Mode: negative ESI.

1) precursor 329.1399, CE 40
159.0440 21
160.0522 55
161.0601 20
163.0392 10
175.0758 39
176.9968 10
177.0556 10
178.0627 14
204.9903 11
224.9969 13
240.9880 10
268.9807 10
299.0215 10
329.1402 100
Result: Ranked ion formulas (unconfirmed): C19H21O5- (score 0.91, explains 49%). The first would be C19H22O5 as [M-H]-. Under C19H21O5-: fragments: 175.0758 C11H11O2-, 163.0392 C9H7O3-, 161.0601 C10H9O2-, 159.0440 C10H7O2-. The spectrum may be mixed. Eluted at 5.6 min.

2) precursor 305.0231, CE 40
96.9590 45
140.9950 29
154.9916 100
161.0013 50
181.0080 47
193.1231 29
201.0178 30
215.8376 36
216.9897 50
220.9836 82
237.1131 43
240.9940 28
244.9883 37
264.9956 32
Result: Unknown. The spectrum may be mixed. Eluted at 5.6 min.

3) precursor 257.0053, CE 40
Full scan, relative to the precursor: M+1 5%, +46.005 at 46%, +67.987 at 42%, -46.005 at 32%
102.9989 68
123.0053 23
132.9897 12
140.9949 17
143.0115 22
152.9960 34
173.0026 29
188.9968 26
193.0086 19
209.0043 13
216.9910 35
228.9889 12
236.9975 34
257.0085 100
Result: Precursor loses HF to 236.9975. Eluted at 5.7 min.

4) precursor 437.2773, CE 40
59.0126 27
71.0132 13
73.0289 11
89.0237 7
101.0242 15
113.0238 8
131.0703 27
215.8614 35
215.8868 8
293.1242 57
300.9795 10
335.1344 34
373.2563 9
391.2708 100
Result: No annotation. The spectrum may be mixed. Eluted at 5.7 min.

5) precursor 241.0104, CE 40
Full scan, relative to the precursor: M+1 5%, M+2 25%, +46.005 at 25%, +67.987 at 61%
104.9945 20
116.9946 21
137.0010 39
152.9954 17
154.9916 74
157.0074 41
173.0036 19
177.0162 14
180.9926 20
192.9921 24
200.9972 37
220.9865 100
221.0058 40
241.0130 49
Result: Best ion formula, uncertain: C6H4F7O2-. The call may need more than this one scan. Eluted at 5.7 min.

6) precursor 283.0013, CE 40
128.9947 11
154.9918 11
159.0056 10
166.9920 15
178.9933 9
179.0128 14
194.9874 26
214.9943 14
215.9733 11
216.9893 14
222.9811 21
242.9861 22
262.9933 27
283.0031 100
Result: Precursor loses HF to 262.9933. The spectrum may be mixed. Eluted at 5.7 min.

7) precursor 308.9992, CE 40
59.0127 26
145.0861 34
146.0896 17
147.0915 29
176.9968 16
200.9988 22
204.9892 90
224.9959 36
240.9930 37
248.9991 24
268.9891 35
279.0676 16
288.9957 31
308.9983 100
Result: Best ion formula, uncertain: C12H3F6O3-. The spectrum may be mixed. Eluted at 5.7 min.

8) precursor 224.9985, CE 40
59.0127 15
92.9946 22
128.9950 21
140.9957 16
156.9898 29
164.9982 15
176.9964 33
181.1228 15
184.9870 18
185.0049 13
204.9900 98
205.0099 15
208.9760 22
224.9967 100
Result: Precursor loses HF to 204.9900. The spectrum may be mixed. Eluted at 5.7 min.

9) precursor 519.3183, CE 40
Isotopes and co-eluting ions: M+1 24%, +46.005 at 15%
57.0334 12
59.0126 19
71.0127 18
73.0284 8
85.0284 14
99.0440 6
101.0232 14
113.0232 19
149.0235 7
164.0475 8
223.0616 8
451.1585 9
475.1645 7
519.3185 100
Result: Ranked ion formulas (unconfirmed): C27H43N4O6- (score 0.29, explains 71%). Eluted at 5.7 min.

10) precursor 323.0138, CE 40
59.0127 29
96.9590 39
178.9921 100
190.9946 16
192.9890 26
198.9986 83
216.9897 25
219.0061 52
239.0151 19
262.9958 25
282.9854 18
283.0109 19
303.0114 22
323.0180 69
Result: Not annotated. The spectrum may be mixed. Eluted at 5.7 min.

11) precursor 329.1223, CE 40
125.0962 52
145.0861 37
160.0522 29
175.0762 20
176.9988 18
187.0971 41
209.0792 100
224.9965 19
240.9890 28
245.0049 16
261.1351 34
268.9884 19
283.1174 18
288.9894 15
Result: Best ion formula, uncertain: C13H22NaO8-. Another ion of the same compound would help confirm this. Confidence 0.84. The spectrum may be mixed. Eluted at 5.7 min.
Peak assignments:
125.0962: C8H13O-
145.0861: C7H13O3-
160.0522: C10H8O2-•
175.0762: C11H11O2-
187.0971: C9H15O4-
209.0792: C9H14NaO4-

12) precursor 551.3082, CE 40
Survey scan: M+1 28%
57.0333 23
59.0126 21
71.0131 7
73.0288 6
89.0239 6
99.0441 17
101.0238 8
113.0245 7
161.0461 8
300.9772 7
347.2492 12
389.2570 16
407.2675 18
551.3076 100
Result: Unassigned. Eluted at 5.7 min.

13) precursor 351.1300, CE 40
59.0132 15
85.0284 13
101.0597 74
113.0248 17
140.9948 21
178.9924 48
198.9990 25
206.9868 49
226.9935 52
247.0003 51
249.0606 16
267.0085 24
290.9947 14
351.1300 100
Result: Not annotated. The spectrum may be mixed. Eluted at 5.7 min.

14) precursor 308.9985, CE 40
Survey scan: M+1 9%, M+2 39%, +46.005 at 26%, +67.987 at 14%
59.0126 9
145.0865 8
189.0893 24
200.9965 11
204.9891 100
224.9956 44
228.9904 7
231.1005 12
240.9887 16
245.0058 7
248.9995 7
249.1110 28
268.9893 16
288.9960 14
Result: Best ion formula, uncertain: C12H3F6O3-. This scan alone may not settle the call. Confidence 0.80. Eluted at 5.7 min.
Peak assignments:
59.0126: C2H3O2-

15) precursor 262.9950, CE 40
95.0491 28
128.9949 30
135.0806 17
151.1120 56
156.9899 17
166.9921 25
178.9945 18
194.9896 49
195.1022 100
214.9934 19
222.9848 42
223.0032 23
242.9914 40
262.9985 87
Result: Unknown. The spectrum may be mixed. Eluted at 5.7 min.

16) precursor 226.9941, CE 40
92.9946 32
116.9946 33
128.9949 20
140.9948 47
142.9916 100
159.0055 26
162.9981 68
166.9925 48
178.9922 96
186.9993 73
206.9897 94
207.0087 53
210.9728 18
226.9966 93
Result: Unknown. The spectrum may be mixed. Eluted at 5.7 min.

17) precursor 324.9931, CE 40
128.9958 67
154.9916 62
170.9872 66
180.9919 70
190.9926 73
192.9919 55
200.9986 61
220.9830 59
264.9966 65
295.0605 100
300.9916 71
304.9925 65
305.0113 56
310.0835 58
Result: Likely metal adduct ion. Confidence 0.51. The spectrum may be mixed. Eluted at 5.7 min.

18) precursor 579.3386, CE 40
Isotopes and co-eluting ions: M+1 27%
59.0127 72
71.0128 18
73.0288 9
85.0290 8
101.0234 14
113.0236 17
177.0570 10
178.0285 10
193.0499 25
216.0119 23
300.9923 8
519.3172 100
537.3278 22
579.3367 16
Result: Not annotated. Eluted at 5.7 min.

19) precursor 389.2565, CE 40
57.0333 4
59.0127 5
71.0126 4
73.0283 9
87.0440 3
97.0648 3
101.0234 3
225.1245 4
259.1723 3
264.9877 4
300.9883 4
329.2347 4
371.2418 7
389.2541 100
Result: Best ion formula, uncertain: C20H37O7-. Confidence 0.64. The spectrum may be mixed. Eluted at 5.7 min.
Peak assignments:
57.0333: C3H5O-
59.0127: C2H3O2-
71.0126: C3H3O2-
73.0283: C3H5O2-
87.0440: C4H7O2-
97.0648: C6H9O-
101.0234: C4H5O3-
371.2418: C20H35O6- (loss of H2O)
389.2541: C20H37O7- (precursor)

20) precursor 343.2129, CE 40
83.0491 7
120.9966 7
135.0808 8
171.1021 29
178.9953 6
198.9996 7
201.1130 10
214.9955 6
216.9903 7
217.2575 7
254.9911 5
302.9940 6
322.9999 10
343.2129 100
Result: The ion at 171.1021 would be the monomer if this is a proton-bound dimer. The spectrum may be mixed. Eluted at 5.7 min.

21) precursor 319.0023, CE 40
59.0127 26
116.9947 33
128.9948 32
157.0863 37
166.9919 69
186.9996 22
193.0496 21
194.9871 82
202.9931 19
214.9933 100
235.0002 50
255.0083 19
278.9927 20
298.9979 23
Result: Unassigned. The spectrum may be mixed. Eluted at 5.7 min.

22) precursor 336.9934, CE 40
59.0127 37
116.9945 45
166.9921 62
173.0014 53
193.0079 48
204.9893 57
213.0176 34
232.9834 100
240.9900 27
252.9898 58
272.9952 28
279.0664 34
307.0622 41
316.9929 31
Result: Not annotated. The spectrum may be mixed. Eluted at 5.7 min.

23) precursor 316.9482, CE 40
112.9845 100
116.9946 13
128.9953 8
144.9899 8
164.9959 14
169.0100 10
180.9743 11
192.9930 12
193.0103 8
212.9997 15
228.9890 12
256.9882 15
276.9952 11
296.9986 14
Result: Reads as salt cluster ion (C5HO6F6Na2-). This scan alone may not settle the call. Confidence 0.84. The spectrum may be mixed. Eluted at 5.7 min.

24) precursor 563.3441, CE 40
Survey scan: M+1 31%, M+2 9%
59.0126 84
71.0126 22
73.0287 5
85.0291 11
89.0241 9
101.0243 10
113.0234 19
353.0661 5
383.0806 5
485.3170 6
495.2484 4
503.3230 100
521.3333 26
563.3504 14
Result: No annotation. Eluted at 5.7 min.

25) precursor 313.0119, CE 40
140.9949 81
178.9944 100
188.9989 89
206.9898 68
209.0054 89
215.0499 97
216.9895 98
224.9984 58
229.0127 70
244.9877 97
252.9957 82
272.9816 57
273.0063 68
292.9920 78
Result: Likely metal adduct ion. Confidence 0.51. The spectrum may be mixed. Eluted at 5.8 min.

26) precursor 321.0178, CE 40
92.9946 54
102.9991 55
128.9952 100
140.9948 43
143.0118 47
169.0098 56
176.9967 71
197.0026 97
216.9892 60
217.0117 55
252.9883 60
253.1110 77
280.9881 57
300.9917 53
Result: No annotation. The spectrum may be mixed. Eluted at 5.8 min.

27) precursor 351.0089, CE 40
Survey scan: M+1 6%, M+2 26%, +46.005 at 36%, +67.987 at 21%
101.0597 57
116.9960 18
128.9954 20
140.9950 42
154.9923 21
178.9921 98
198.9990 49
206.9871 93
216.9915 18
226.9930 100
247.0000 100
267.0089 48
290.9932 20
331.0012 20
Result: Precursor loses HF to 331.0012. Eluted at 5.8 min.

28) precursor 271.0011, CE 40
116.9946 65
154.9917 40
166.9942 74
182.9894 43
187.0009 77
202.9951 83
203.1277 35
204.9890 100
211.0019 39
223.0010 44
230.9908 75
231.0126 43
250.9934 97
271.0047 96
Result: Precursor loses HF to 250.9934. The spectrum may be mixed. Eluted at 5.8 min.

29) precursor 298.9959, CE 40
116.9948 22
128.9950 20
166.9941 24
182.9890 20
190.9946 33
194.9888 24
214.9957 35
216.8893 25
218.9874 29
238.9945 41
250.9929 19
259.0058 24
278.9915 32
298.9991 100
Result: No confident match or formula. The spectrum may be mixed. Eluted at 5.8 min.

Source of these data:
Sample origin: Triticum aestivum
Instrument: Thermo Q Exactive HF-X Orbitrap
Material: grain
Strain: Zhoumai 22
Method: negative polarity, C18
Extract: 80% methanol
This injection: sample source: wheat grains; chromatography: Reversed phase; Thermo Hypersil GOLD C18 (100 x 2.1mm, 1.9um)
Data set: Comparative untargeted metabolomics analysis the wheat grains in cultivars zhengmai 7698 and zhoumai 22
